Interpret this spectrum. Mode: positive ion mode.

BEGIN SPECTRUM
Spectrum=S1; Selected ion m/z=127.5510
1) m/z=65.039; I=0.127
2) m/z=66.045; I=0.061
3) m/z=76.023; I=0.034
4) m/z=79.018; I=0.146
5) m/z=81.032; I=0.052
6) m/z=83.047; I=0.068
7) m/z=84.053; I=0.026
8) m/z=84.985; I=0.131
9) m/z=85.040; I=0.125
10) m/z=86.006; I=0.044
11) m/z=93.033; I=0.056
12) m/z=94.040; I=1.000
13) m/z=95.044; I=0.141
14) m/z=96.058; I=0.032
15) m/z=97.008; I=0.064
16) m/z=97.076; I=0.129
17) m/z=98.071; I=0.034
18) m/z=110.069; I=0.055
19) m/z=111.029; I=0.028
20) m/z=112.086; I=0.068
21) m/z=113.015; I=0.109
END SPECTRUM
Unknown. RT 0.4 min.

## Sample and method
Source: Homo sapiens
Acquired on: maXis
Run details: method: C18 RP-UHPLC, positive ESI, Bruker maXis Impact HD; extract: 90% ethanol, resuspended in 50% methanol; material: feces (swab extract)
Project: feeding study
